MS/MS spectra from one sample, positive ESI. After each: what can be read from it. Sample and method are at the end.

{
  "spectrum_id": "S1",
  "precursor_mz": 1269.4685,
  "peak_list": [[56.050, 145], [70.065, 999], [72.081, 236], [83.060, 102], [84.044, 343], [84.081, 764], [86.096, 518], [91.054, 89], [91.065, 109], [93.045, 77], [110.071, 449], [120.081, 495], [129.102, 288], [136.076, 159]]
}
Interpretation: By mass alone: 136.076 C8H10NO+, 129.102 C6H13N2O+, 120.081 C8H10N+, 110.071 C5H8N3+, 93.045 C5H5N2+, 91.054 C7H7+, 86.096 C5H12N+, 84.081 C5H10N+, 84.044 C4H6NO+, 83.060 C4H7N2+, 72.081 C4H10N+, 70.065 C4H8N+, 56.050 C3H6N+. RT 5.0 min.

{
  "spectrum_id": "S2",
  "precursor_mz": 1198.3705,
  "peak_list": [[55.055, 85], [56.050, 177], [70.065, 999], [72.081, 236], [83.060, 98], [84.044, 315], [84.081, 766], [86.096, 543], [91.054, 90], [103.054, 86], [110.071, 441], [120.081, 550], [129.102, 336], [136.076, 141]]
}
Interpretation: By mass alone: 136.076 C8H10NO+, 129.102 C6H13N2O+, 120.081 C8H10N+, 110.071 C5H8N3+, 103.054 C8H7+, 91.054 C7H7+, 86.096 C5H12N+, 84.081 C5H10N+, 84.044 C4H6NO+, 83.060 C4H7N2+, 72.081 C4H10N+, 70.065 C4H8N+, 56.050 C3H6N+, 55.055 C4H7+. RT 5.0 min.

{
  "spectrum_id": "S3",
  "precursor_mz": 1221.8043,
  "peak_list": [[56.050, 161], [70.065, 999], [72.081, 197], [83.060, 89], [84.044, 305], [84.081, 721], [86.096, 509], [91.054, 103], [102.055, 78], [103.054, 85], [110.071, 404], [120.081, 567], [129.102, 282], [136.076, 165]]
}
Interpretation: By mass alone: 136.076 C8H10NO+, 129.102 C6H13N2O+, 120.081 C8H10N+, 110.071 C5H8N3+, 103.054 C8H7+, 102.055 C4H8NO2+, 91.054 C7H7+, 86.096 C5H12N+, 84.081 C5H10N+, 84.044 C4H6NO+, 83.060 C4H7N2+, 72.081 C4H10N+, 70.065 C4H8N+, 56.050 C3H6N+. RT 4.7 min.

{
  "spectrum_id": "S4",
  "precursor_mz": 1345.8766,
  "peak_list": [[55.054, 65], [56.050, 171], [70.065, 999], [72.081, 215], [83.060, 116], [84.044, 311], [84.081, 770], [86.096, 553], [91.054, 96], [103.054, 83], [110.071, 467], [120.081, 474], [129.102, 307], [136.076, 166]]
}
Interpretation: By mass alone: 136.076 C8H10NO+, 129.102 C6H13N2O+, 120.081 C8H10N+, 110.071 C5H8N3+, 103.054 C8H7+, 91.054 C7H7+, 86.096 C5H12N+, 84.081 C5H10N+, 84.044 C4H6NO+, 83.060 C4H7N2+, 72.081 C4H10N+, 70.065 C4H8N+, 56.050 C3H6N+, 55.054 C4H7+. RT 4.8 min.

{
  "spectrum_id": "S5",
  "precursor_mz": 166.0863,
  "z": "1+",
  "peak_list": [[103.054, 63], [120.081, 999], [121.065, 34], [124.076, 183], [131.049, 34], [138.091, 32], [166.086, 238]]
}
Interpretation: [M+H]+ of C9H11NO2, probably Phenylalanine, NC(Cc1ccccc1)C(=O)O. Class: Carboxylic acids and derivatives. Confidence 0.82. RT 3.0 min.
Structure candidates for C9H11NO2 [M+H]+, most likely first: Phenylalanine, NC(Cc1ccccc1)C(=O)O: 0.82; none of these: 0.18
Peaks: 103.054 C8H7+; 120.081 C8H10N+ phenylalanine immonium; 124.076 C7H10NO+; 166.086 C9H12NO2+ precursor

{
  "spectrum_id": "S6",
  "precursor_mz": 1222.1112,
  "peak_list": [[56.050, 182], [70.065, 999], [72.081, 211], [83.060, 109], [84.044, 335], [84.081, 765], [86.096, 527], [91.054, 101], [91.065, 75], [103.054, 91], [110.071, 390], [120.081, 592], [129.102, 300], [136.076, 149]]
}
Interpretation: By mass alone: 136.076 C8H10NO+, 129.102 C6H13N2O+, 120.081 C8H10N+, 110.071 C5H8N3+, 103.054 C8H7+, 91.054 C7H7+, 86.096 C5H12N+, 84.081 C5H10N+, 84.044 C4H6NO+, 83.060 C4H7N2+, 72.081 C4H10N+, 70.065 C4H8N+, 56.050 C3H6N+. RT 4.8 min.

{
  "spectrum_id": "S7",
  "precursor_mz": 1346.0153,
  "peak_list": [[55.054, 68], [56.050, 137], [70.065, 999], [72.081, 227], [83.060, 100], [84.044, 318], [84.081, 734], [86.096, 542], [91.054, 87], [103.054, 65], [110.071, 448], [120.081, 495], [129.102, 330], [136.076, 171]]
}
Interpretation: By mass alone: 136.076 C8H10NO+, 129.102 C6H13N2O+, 120.081 C8H10N+, 110.071 C5H8N3+, 103.054 C8H7+, 91.054 C7H7+, 86.096 C5H12N+, 84.081 C5H10N+, 84.044 C4H6NO+, 83.060 C4H7N2+, 72.081 C4H10N+, 70.065 C4H8N+, 56.050 C3H6N+, 55.054 C4H7+. RT 4.8 min.

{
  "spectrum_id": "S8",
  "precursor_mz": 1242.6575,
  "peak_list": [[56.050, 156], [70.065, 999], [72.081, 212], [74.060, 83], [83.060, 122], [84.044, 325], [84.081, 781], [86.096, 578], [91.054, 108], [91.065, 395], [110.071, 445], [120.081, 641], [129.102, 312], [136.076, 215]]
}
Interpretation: By mass alone: 136.076 C8H10NO+, 129.102 C6H13N2O+, 120.081 C8H10N+, 110.071 C5H8N3+, 91.054 C7H7+, 86.096 C5H12N+, 84.081 C5H10N+, 84.044 C4H6NO+, 83.060 C4H7N2+, 74.060 C3H8NO+, 72.081 C4H10N+, 70.065 C4H8N+, 56.050 C3H6N+. RT 4.9 min.

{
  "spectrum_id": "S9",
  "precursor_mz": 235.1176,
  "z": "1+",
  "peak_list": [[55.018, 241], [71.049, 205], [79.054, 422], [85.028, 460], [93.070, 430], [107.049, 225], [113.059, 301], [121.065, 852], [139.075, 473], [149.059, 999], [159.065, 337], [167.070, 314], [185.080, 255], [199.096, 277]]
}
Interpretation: Mass differences fit 2 H2O to 199.096. By mass alone: 159.065 C7H11O4+, 113.059 C6H9O2+, 85.028 C4H5O2+, 71.049 C4H7O+, 55.018 C3H3O+. RT 3.4 min.

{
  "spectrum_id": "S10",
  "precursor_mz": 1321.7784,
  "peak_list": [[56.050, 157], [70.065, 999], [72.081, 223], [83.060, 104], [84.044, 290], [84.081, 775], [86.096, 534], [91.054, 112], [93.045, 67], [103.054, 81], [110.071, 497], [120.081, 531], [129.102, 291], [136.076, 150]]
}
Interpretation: Likely formula C33H52N6O8 ([2M+H]+, ion C66H105N12O16+). This ion alone may not settle the call. Confidence 0.71. RT 4.9 min.
Peaks: 56.050 C3H6N+; 70.065 C4H8N+; 72.081 C4H10N+; 83.060 C4H7N2+; 84.044 C4H6NO+; 84.081 C5H10N+; 86.096 C5H12N+; 91.054 C7H7+; 93.045 C5H5N2+; 103.054 C8H7+; 110.071 C5H8N3+; 120.081 C8H10N+; 129.102 C6H13N2O+; 136.076 C8H10NO+

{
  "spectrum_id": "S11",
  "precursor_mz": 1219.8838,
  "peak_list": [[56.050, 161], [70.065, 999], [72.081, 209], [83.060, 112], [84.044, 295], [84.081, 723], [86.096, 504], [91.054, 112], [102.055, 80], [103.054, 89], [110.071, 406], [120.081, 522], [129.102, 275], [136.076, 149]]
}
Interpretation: By mass alone: 136.076 C8H10NO+, 129.102 C6H13N2O+, 120.081 C8H10N+, 110.071 C5H8N3+, 103.054 C8H7+, 102.055 C4H8NO2+, 91.054 C7H7+, 86.096 C5H12N+, 84.081 C5H10N+, 84.044 C4H6NO+, 83.060 C4H7N2+, 72.081 C4H10N+, 70.065 C4H8N+, 56.050 C3H6N+. RT 4.7 min.

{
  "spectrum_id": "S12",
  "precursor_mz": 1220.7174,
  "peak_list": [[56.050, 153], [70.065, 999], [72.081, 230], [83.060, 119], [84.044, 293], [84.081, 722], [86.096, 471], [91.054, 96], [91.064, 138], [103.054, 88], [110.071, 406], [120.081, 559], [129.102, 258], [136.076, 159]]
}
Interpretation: By mass alone: 136.076 C8H10NO+, 129.102 C6H13N2O+, 120.081 C8H10N+, 110.071 C5H8N3+, 103.054 C8H7+, 91.054 C7H7+, 86.096 C5H12N+, 84.081 C5H10N+, 84.044 C4H6NO+, 83.060 C4H7N2+, 72.081 C4H10N+, 70.065 C4H8N+, 56.050 C3H6N+. RT 5.0 min.

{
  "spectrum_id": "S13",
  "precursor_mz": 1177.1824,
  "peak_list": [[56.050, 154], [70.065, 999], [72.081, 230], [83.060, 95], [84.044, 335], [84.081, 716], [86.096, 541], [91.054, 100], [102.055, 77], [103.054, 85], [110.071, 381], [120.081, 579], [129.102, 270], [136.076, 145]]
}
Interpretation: By mass alone: 136.076 C8H10NO+, 129.102 C6H13N2O+, 120.081 C8H10N+, 110.071 C5H8N3+, 103.054 C8H7+, 102.055 C4H8NO2+, 91.054 C7H7+, 86.096 C5H12N+, 84.081 C5H10N+, 84.044 C4H6NO+, 83.060 C4H7N2+, 72.081 C4H10N+, 70.065 C4H8N+, 56.050 C3H6N+. RT 4.7 min.

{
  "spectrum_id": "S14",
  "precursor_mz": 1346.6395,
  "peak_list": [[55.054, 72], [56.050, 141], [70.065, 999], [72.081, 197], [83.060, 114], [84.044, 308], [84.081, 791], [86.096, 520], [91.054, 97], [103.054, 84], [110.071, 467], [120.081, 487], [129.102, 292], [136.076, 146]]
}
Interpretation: By mass alone: 136.076 C8H10NO+, 129.102 C6H13N2O+, 120.081 C8H10N+, 110.071 C5H8N3+, 103.054 C8H7+, 91.054 C7H7+, 86.096 C5H12N+, 84.081 C5H10N+, 84.044 C4H6NO+, 83.060 C4H7N2+, 72.081 C4H10N+, 70.065 C4H8N+, 56.050 C3H6N+, 55.054 C4H7+. RT 5.0 min.

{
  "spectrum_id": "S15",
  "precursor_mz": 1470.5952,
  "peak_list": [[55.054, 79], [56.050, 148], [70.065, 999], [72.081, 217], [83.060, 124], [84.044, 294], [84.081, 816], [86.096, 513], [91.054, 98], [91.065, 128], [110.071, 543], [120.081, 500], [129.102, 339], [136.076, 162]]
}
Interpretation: By mass alone: 136.076 C8H10NO+, 129.102 C6H13N2O+, 120.081 C8H10N+, 110.071 C5H8N3+, 91.054 C7H7+, 86.096 C5H12N+, 84.081 C5H10N+, 84.044 C4H6NO+, 83.060 C4H7N2+, 72.081 C4H10N+, 70.065 C4H8N+, 56.050 C3H6N+, 55.054 C4H7+. RT 4.8 min.

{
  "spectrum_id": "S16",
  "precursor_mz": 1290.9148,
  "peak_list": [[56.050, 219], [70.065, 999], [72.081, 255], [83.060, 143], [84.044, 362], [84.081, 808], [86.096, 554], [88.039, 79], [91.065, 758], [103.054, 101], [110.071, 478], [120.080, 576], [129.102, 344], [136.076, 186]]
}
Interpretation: By mass alone: 136.076 C8H10NO+, 129.102 C6H13N2O+, 120.080 C8H10N+, 110.071 C5H8N3+, 103.054 C8H7+, 88.039 C3H6NO2+, 86.096 C5H12N+, 84.081 C5H10N+, 84.044 C4H6NO+, 83.060 C4H7N2+, 72.081 C4H10N+, 70.065 C4H8N+, 56.050 C3H6N+. RT 4.8 min.

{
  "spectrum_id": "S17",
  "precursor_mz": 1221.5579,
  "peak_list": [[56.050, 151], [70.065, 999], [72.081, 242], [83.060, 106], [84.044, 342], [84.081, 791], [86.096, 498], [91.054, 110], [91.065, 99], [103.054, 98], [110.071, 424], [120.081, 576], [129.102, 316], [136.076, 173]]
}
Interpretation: By mass alone: 136.076 C8H10NO+, 129.102 C6H13N2O+, 120.081 C8H10N+, 110.071 C5H8N3+, 103.054 C8H7+, 91.054 C7H7+, 86.096 C5H12N+, 84.081 C5H10N+, 84.044 C4H6NO+, 83.060 C4H7N2+, 72.081 C4H10N+, 70.065 C4H8N+, 56.050 C3H6N+. RT 4.7 min.

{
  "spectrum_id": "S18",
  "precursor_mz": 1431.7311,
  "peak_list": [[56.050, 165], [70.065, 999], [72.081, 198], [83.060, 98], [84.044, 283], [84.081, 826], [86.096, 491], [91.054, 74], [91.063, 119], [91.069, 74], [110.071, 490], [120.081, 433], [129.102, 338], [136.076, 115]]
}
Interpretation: By mass alone: 136.076 C8H10NO+, 129.102 C6H13N2O+, 120.081 C8H10N+, 110.071 C5H8N3+, 91.054 C7H7+, 86.096 C5H12N+, 84.081 C5H10N+, 84.044 C4H6NO+, 83.060 C4H7N2+, 72.081 C4H10N+, 70.065 C4H8N+, 56.050 C3H6N+. RT 4.8 min.

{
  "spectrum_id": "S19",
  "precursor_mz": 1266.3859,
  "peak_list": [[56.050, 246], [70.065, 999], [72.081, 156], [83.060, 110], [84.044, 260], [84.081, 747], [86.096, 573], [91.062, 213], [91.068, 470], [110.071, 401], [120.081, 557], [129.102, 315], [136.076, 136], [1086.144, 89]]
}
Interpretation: By mass alone: 136.076 C8H10NO+, 129.102 C6H13N2O+, 120.081 C8H10N+, 110.071 C5H8N3+, 86.096 C5H12N+, 84.081 C5H10N+, 84.044 C4H6NO+, 83.060 C4H7N2+, 72.081 C4H10N+, 70.065 C4H8N+, 56.050 C3H6N+. RT 4.9 min.

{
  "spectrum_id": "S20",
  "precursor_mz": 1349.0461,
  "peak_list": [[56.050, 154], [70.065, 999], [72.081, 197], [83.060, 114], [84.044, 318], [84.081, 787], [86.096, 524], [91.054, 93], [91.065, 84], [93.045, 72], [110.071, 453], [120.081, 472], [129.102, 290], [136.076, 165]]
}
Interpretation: By mass alone: 136.076 C8H10NO+, 129.102 C6H13N2O+, 120.081 C8H10N+, 110.071 C5H8N3+, 93.045 C5H5N2+, 91.054 C7H7+, 86.096 C5H12N+, 84.081 C5H10N+, 84.044 C4H6NO+, 83.060 C4H7N2+, 72.081 C4H10N+, 70.065 C4H8N+, 56.050 C3H6N+. RT 4.7 min.

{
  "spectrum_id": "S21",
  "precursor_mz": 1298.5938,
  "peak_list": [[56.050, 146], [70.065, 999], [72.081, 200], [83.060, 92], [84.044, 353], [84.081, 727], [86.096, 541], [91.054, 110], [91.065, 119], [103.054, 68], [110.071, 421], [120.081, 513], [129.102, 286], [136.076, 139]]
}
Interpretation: By mass alone: 136.076 C8H10NO+, 129.102 C6H13N2O+, 120.081 C8H10N+, 110.071 C5H8N3+, 103.054 C8H7+, 91.054 C7H7+, 86.096 C5H12N+, 84.081 C5H10N+, 84.044 C4H6NO+, 83.060 C4H7N2+, 72.081 C4H10N+, 70.065 C4H8N+, 56.050 C3H6N+. RT 4.9 min.

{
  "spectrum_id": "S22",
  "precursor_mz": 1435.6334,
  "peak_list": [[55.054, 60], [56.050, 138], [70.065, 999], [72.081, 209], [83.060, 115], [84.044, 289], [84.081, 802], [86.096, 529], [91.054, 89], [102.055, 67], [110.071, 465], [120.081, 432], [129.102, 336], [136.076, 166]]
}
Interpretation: By mass alone: 136.076 C8H10NO+, 129.102 C6H13N2O+, 120.081 C8H10N+, 110.071 C5H8N3+, 102.055 C4H8NO2+, 91.054 C7H7+, 86.096 C5H12N+, 84.081 C5H10N+, 84.044 C4H6NO+, 83.060 C4H7N2+, 72.081 C4H10N+, 70.065 C4H8N+, 56.050 C3H6N+, 55.054 C4H7+. RT 4.9 min.

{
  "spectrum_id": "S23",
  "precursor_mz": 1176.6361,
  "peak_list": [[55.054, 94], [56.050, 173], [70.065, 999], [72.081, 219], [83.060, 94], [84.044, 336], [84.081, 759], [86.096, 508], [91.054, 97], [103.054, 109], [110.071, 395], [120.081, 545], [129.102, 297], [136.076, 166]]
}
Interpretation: By mass alone: 136.076 C8H10NO+, 129.102 C6H13N2O+, 120.081 C8H10N+, 110.071 C5H8N3+, 103.054 C8H7+, 91.054 C7H7+, 86.096 C5H12N+, 84.081 C5H10N+, 84.044 C4H6NO+, 83.060 C4H7N2+, 72.081 C4H10N+, 70.065 C4H8N+, 56.050 C3H6N+, 55.054 C4H7+. RT 4.8 min.

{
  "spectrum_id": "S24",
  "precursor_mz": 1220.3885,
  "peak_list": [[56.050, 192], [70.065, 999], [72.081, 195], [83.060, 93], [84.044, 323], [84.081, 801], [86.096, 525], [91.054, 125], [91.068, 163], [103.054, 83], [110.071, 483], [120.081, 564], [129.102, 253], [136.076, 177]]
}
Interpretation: By mass alone: 136.076 C8H10NO+, 129.102 C6H13N2O+, 120.081 C8H10N+, 110.071 C5H8N3+, 103.054 C8H7+, 91.054 C7H7+, 86.096 C5H12N+, 84.081 C5H10N+, 84.044 C4H6NO+, 83.060 C4H7N2+, 72.081 C4H10N+, 70.065 C4H8N+, 56.050 C3H6N+. RT 5.0 min.

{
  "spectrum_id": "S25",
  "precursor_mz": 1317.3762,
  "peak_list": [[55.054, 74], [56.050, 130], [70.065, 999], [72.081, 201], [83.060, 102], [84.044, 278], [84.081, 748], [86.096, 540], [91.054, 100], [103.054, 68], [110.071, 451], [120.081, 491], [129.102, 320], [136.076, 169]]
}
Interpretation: By mass alone: 136.076 C8H10NO+, 129.102 C6H13N2O+, 120.081 C8H10N+, 110.071 C5H8N3+, 103.054 C8H7+, 91.054 C7H7+, 86.096 C5H12N+, 84.081 C5H10N+, 84.044 C4H6NO+, 83.060 C4H7N2+, 72.081 C4H10N+, 70.065 C4H8N+, 56.050 C3H6N+, 55.054 C4H7+. RT 4.8 min.

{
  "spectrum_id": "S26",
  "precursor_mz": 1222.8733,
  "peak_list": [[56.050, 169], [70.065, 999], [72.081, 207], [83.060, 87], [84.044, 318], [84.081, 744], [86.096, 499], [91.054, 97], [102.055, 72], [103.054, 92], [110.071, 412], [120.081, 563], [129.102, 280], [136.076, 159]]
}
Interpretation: By mass alone: 136.076 C8H10NO+, 129.102 C6H13N2O+, 120.081 C8H10N+, 110.071 C5H8N3+, 103.054 C8H7+, 102.055 C4H8NO2+, 91.054 C7H7+, 86.096 C5H12N+, 84.081 C5H10N+, 84.044 C4H6NO+, 83.060 C4H7N2+, 72.081 C4H10N+, 70.065 C4H8N+, 56.050 C3H6N+. RT 4.8 min.

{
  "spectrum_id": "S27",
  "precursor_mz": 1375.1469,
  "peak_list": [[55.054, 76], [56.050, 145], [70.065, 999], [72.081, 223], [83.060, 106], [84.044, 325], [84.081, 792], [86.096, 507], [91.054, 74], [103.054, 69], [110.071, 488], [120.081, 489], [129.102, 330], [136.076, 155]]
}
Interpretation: By mass alone: 136.076 C8H10NO+, 129.102 C6H13N2O+, 120.081 C8H10N+, 110.071 C5H8N3+, 103.054 C8H7+, 91.054 C7H7+, 86.096 C5H12N+, 84.081 C5H10N+, 84.044 C4H6NO+, 83.060 C4H7N2+, 72.081 C4H10N+, 70.065 C4H8N+, 56.050 C3H6N+, 55.054 C4H7+. RT 4.9 min.

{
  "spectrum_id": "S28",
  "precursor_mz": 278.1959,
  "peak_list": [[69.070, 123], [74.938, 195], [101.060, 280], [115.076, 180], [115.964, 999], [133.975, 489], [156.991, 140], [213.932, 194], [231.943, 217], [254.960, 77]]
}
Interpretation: Best ion formula, uncertain: C13H28NO5+. This ion alone may not settle the call. Much of the strong signal is not assigned to this ion. RT 4.7 min.

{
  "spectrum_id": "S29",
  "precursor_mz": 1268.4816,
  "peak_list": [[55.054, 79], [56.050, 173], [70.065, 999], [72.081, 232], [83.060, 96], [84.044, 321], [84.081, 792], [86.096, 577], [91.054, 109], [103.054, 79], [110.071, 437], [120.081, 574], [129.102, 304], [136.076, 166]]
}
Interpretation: By mass alone: 136.076 C8H10NO+, 129.102 C6H13N2O+, 120.081 C8H10N+, 110.071 C5H8N3+, 103.054 C8H7+, 91.054 C7H7+, 86.096 C5H12N+, 84.081 C5H10N+, 84.044 C4H6NO+, 83.060 C4H7N2+, 72.081 C4H10N+, 70.065 C4H8N+, 56.050 C3H6N+, 55.054 C4H7+. RT 4.8 min.

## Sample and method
Sample origin: Mus musculus
Mass spectrometer: Q Exactive
Sample metadata: genotype: wild type; extract: 70% methanol; material: blood serum
Project: BAAT knockout mouse metabolome
